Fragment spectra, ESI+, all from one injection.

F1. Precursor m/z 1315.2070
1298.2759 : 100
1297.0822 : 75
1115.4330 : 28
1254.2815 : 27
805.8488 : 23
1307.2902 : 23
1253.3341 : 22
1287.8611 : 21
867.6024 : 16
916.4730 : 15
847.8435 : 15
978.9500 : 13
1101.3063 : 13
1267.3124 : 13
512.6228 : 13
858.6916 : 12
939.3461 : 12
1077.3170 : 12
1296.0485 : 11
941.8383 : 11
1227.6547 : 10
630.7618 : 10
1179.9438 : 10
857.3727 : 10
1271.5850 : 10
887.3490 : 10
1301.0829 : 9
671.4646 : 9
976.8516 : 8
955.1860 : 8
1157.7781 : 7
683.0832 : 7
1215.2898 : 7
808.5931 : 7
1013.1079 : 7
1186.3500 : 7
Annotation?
Tentative composition C90H156NO4+. Another ion of the same compound would help confirm this. It comes off at 28.7 min.

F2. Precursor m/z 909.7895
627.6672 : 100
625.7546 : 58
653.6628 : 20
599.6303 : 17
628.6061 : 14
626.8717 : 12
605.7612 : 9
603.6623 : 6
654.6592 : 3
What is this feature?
Composition C57H106NaO6+; not identified further. A better scan would help confirm this. It comes off at 28.7 min.

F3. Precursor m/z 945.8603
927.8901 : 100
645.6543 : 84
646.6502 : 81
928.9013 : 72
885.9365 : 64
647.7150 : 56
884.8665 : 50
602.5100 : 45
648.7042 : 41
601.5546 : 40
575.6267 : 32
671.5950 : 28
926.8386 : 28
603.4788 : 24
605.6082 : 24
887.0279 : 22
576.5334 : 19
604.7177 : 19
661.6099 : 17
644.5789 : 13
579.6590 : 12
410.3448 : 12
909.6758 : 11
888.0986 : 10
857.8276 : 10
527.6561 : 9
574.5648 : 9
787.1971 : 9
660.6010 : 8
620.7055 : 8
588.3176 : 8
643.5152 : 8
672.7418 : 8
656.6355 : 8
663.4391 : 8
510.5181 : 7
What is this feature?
Tentative composition C59H113N2O6+. Another ion of the same compound would help confirm this. It comes off at 28.8 min.

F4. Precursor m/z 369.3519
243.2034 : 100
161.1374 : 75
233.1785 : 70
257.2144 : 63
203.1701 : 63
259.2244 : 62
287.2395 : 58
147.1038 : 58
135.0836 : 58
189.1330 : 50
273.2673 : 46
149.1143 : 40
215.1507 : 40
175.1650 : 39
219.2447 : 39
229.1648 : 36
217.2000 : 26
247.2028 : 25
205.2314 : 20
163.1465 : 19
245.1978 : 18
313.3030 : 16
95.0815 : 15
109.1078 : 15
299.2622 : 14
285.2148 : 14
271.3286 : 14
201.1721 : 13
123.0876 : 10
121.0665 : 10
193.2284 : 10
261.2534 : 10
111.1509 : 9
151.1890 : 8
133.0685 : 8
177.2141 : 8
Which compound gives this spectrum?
Tentative composition C27H45+. A better scan would help confirm this. Some main peaks are unassigned, so the spectrum may be mixed. It comes off at 28.8 min.

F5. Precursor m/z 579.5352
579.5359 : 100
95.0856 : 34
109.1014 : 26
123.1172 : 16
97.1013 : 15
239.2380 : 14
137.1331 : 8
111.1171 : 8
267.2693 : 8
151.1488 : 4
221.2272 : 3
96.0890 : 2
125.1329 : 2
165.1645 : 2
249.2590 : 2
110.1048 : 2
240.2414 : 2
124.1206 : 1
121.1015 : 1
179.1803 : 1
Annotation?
Tentative composition C37H71O4+. It comes off at 28.8 min.
Fragment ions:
  95.0856 = C7H11+
  97.1013 = C7H13+
  109.1014 = C8H13+
  111.1171 = C8H15+
  123.1172 = C9H15+
  125.1329 = C9H17+
  137.1331 = C10H17+
  151.1488 = C11H19+
  165.1645 = C12H21+
  221.2272 = C16H29+
  239.2380 = C16H31O+
  249.2590 = C18H33+
  267.2693 = C18H35O+
  579.5359 = C37H71O4+ precursor

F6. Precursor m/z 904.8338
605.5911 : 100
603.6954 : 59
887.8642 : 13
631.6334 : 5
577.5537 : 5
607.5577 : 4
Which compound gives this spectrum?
Ion C57H110NO6+, likely [M+NH4]+ of C57H106O6; structure open. Class: Glycerolipids. A better scan would help confirm this. It comes off at 28.8 min.
Fragment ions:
  605.5911 = C40H77O3+

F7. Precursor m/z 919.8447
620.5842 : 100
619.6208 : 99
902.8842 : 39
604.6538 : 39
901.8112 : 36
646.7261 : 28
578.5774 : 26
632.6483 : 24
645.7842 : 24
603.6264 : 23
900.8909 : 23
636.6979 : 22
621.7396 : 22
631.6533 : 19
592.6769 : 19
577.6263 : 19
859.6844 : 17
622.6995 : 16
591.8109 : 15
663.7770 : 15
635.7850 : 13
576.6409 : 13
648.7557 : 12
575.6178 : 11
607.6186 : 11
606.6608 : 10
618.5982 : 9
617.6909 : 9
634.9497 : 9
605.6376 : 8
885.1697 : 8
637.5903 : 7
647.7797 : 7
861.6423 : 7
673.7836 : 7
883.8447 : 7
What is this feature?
Tentative composition C57H111N2O6+. Another ion of the same compound would help confirm this. It comes off at 28.8 min.

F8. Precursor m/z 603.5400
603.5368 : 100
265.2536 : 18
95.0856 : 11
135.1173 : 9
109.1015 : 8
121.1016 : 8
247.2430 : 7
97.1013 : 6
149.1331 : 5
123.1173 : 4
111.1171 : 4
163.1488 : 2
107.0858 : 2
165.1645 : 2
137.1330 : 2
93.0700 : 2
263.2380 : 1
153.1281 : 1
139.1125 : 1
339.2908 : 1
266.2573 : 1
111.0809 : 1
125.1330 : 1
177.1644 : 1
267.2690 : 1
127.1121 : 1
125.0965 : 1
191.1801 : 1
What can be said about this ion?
By mass alone: 165.1645 C12H21+, 163.1488 C12H19+, 153.1281 C10H17O+, 149.1331 C11H17+, 139.1125 C9H15O+, 137.1330 C10H17+, 135.1173 C10H15+, 123.1173 C9H15+, 121.1016 C9H13+, 111.1171 C8H15+, 111.0809 C7H11O+, 109.1015 C8H13+, 107.0858 C8H11+, 97.1013 C7H13+, 95.0856 C7H11+, 93.0700 C7H9+. It comes off at 28.8 min.

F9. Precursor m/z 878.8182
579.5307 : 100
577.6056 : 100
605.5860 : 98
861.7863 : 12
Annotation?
Composition C55H108NO6+; not identified further. A better scan would help confirm this. It comes off at 28.8 min.

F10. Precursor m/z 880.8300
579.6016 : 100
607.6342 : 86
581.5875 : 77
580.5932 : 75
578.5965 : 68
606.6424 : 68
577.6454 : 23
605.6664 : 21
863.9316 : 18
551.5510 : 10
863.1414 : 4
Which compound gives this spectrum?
Tentative composition C55H110NO6+. A better scan would help confirm this. It comes off at 28.9 min.

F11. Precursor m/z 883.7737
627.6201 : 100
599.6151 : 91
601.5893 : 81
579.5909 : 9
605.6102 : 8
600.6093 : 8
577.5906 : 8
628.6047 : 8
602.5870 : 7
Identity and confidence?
Composition C55H104NaO6+; not identified further. Class: Glycerolipids. A better scan would help confirm this. It comes off at 28.9 min.
Fragment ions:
  599.6151 = C42H79O+
  601.5893 = C39H78NaO2+

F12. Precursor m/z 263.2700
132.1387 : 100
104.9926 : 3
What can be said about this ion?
Tentative composition C14H35N2O2+. It comes off at 29.0 min.
Fragment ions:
  132.1387 = C7H18NO+

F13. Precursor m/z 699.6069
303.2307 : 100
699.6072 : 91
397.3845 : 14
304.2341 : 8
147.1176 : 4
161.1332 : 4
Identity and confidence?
[M+Na]+ of C47H80O2; probably SE 29:1/18:2, CCCCCC=CCC=CCCCCCCCC(=O)OC1CCC2(C)C(=CCC3C2CCC2(C)C(C(C)CCC(CC)C(C)C)CCC32)C1 or a near isomer. Class: Steroids and steroid derivatives. It comes off at 29.1 min.
Possible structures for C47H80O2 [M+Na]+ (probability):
  SE 29:1/18:2, CCCCCC=CCC=CCCCCCCCC(=O)OC1CCC2(C)C(=CCC3C2CCC2(C)C(C(C)CCC(CC)C(C)C)CCC32)C1, p=79%
  other, p=21%
Fragment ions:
  147.1176 = C11H15+
  161.1332 = C12H17+
  303.2307 = C18H32NaO2+
  397.3845 = C29H49+
  699.6072 = C47H80NaO2+ precursor

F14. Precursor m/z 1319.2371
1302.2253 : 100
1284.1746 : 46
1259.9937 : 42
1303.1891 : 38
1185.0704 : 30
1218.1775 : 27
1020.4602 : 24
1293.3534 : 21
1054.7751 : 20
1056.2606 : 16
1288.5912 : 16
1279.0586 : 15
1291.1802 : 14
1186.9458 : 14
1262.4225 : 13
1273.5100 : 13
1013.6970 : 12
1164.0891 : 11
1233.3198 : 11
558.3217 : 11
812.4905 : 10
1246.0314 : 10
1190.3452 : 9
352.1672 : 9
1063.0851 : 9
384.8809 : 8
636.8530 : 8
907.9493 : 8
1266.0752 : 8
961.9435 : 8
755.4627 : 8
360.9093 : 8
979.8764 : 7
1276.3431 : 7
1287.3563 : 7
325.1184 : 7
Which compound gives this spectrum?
Tentative composition C90H160NO4+. Another ion of the same compound would help confirm this. It comes off at 29.3 min.

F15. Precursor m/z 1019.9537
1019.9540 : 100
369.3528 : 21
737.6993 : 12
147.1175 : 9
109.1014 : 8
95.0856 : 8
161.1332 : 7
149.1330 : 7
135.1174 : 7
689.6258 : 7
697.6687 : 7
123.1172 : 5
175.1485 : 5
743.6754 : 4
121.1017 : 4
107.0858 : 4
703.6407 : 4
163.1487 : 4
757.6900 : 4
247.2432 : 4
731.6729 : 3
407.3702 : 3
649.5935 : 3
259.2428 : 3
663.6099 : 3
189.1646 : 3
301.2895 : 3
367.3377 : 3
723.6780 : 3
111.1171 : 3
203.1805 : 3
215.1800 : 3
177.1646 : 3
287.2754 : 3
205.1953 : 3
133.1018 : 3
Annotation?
Ion C72H123O2+, likely [M+H]+ of C72H122O2; structure open. A better scan would help confirm this. It comes off at 29.3 min.
Possible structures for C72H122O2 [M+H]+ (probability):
  CC(C)CCCC(C)C1CCC2C3CC=C4CC(CCCCCCCCC=CCCCCCCCC(=O)OC5CCC6(C)C(=CCC7C6CCC6(C)C(C(C)CCCC(C)C)CCC76)C5)CCC4(C)C3CCC12C, p=25%
  other, p=75%
Fragment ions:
  95.0856 = C7H11+
  107.0858 = C8H11+
  109.1014 = C8H13+
  111.1171 = C8H15+
  121.1017 = C9H13+
  123.1172 = C9H15+
  133.1018 = C10H13+
  135.1174 = C10H15+
  147.1175 = C11H15+
  149.1330 = C11H17+
  161.1332 = C12H17+
  163.1487 = C12H19+
  175.1485 = C13H19+
  177.1646 = C13H21+
  189.1646 = C14H21+
  203.1805 = C15H23+
  205.1953 = C15H25+
  215.1800 = C16H23+
  247.2432 = C18H31+
  259.2428 = C19H31+
  287.2754 = C21H35+
  301.2895 = C22H37+
  367.3377 = C27H43+
  369.3528 = C27H45+
  407.3702 = C30H47+
  649.5935 = C45H77O2+
  663.6099 = C46H79O2+
  689.6258 = C48H81O2+
  697.6687 = C51H85+
  703.6407 = C49H83O2+
  731.6729 = C51H87O2+
  737.6993 = C54H89+
  743.6754 = C52H87O2+
  757.6900 = C53H89O2+
  1019.9540 = C72H123O2+ precursor

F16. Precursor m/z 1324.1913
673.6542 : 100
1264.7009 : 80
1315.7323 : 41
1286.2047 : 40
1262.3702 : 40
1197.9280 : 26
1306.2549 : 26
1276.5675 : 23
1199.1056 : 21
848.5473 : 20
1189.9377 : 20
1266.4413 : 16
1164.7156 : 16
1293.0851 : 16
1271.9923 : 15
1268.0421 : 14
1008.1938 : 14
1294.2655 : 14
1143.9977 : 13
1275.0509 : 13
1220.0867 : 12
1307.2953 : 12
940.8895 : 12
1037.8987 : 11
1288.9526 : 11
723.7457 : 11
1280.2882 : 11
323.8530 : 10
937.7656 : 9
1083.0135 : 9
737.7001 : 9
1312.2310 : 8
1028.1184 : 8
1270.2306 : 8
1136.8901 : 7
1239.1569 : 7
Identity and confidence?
Tentative composition C90H156NaO4+. Another ion of the same compound would help confirm this. It comes off at 29.3 min.

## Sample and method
Mass spectrometer: LTQ Velos ETD
Run type: pooled QC
Method: LC-MS/MS lipidomics positive mode
Dataset: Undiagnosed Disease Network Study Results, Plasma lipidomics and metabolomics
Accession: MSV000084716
